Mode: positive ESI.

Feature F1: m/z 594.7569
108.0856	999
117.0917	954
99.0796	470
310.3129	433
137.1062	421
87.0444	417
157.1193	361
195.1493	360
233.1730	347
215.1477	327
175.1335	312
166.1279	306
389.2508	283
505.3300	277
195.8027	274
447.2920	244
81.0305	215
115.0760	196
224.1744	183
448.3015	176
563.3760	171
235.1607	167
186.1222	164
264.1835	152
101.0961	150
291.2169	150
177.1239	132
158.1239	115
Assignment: Fragments with one fitting formula: 101.0961 C6H13O+, 87.0444 C4H7O2+. No confident formula. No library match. Retention time: 561 s.

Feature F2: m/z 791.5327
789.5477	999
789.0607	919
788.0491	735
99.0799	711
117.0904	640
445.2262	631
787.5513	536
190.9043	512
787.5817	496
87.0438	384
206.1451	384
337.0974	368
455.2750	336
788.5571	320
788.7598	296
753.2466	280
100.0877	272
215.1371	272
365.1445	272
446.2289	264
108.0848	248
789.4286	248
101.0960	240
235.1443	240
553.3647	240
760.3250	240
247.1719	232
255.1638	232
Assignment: Fragments with one fitting formula: 101.0960 C6H13O+, 87.0438 C4H7O2+. No confident formula. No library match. Retention time: 564 s.

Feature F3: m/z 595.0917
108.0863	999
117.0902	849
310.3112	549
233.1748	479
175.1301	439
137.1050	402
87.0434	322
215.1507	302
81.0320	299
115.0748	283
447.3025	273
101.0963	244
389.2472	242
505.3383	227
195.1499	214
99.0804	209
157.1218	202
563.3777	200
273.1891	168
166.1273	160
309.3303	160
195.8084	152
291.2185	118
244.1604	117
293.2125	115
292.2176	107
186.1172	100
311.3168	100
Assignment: Fragments with one fitting formula: 157.1218 C9H17O2+, 101.0963 C6H13O+, 99.0804 C6H11O+, 87.0434 C4H7O2+. No confident formula. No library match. Retention time: 559 s.

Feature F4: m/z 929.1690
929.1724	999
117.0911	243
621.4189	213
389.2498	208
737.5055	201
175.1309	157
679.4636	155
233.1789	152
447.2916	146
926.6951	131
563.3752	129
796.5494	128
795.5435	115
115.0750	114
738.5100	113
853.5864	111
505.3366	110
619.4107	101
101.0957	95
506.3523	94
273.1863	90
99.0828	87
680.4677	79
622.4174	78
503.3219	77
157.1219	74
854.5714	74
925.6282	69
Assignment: Fragments with one fitting formula: 157.1219 C9H17O2+, 117.0911 C6H13O2+, 115.0750 C6H11O2+, 101.0957 C6H13O+. No confident formula. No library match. Retention time: 569 s.

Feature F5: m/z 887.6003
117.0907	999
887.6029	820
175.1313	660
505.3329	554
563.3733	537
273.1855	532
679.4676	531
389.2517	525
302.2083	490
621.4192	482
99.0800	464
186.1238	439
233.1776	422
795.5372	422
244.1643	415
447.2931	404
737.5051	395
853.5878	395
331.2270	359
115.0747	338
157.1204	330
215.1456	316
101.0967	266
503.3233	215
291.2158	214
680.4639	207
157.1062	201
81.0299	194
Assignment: Fragments with one fitting formula: 117.0907 C6H13O2+, 99.0800 C6H11O+. No confident formula. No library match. Retention time: 564 s.

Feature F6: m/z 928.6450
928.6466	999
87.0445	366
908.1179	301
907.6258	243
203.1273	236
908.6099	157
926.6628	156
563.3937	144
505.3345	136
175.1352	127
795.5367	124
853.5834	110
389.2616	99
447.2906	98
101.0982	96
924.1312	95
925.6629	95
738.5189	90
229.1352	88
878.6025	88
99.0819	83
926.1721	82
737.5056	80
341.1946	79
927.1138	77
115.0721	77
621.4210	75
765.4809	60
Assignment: Fragments with one fitting formula: 87.0445 C4H7O2+. No confident formula. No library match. Retention time: 581 s.

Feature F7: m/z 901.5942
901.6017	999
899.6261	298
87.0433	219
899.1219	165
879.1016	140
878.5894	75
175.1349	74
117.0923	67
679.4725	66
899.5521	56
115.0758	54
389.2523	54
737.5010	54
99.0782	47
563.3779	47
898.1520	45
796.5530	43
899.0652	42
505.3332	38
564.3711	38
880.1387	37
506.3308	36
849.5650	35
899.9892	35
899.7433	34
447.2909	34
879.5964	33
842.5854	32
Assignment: Fragments with one fitting formula: 115.0758 C6H11O2+, 87.0433 C4H7O2+. No confident formula. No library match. Retention time: 568 s.

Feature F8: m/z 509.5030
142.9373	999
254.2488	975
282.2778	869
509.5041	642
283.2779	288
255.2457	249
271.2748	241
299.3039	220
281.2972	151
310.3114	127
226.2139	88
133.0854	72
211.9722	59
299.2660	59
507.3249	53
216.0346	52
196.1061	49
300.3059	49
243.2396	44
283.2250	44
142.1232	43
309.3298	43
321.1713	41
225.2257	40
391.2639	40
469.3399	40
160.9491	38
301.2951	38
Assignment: Ion formula C32H65N2O2+; adduct and structure open. A better scan would help confirm this. Retention time: 581 s.

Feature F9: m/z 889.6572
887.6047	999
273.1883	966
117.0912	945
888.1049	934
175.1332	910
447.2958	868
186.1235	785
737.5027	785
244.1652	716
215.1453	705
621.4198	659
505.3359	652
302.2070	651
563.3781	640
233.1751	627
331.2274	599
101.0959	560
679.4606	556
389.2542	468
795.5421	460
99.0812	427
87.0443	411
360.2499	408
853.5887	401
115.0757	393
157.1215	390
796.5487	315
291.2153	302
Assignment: Fragments with one fitting formula: 117.0912 C6H13O2+, 115.0757 C6H11O2+, 101.0959 C6H13O+, 87.0443 C4H7O2+. No confident formula. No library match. Retention time: 562 s.

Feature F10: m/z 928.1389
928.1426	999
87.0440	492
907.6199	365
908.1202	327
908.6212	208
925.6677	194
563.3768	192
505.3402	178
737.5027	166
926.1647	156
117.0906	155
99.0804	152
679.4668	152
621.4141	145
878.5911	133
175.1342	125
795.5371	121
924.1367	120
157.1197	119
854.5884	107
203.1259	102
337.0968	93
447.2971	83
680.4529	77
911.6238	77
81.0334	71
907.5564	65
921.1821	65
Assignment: Fragments with one fitting formula: 117.0906 C6H13O2+, 99.0804 C6H11O+, 87.0440 C4H7O2+, 81.0334 C5H5O+. No confident formula. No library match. Retention time: 582 s.

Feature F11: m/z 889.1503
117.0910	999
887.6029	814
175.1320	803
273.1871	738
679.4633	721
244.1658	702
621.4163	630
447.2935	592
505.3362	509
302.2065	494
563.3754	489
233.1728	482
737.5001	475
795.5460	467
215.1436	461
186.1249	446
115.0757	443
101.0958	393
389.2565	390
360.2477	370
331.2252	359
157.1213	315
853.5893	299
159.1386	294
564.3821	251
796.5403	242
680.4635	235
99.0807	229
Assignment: Fragments with one fitting formula: 117.0910 C6H13O2+, 115.0757 C6H11O2+, 101.0958 C6H13O+, 99.0807 C6H11O+. No confident formula. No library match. Retention time: 564 s.

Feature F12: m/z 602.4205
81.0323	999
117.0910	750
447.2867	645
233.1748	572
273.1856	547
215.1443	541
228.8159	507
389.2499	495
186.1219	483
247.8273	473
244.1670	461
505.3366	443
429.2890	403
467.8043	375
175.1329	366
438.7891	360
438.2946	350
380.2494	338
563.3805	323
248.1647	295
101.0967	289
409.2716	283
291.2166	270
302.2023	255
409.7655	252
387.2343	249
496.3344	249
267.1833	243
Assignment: Fragments with one fitting formula: 117.0910 C6H13O2+. No confident formula. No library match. Retention time: 558 s.

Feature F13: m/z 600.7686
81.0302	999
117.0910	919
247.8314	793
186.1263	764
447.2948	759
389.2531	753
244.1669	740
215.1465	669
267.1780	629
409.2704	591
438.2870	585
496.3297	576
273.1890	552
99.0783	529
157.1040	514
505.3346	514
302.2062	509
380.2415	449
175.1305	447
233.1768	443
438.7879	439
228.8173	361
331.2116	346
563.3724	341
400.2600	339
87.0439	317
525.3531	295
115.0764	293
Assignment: Fragments with one fitting formula: 117.0910 C6H13O2+, 87.0439 C4H7O2+. No confident formula. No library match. Retention time: 564 s.

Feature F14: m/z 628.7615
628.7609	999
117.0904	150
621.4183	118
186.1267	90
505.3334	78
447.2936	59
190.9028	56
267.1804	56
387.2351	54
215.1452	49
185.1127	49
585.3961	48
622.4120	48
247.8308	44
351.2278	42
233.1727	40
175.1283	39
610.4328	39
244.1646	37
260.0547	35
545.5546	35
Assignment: Likely inorganic or metal-containing ion. A better scan would help confirm this. Estimated probability 0.78. Retention time: 567 s.

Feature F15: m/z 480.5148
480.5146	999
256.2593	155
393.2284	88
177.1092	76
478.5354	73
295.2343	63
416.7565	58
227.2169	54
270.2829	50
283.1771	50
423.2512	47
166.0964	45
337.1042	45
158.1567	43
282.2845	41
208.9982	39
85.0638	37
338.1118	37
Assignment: Best ion formula, uncertain: C32H66NO+. A better scan would help confirm this. Retention time: 565 s.

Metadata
Organism: Homo sapiens
MS platform: maXis
Preparation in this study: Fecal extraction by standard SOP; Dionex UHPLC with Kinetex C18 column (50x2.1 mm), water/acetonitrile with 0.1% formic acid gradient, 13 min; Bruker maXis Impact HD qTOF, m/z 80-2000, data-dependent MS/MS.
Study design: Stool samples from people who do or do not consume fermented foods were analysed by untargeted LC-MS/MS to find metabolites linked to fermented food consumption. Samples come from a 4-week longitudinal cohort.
Sample: material: feces
Study: Danone fermentation study
Repository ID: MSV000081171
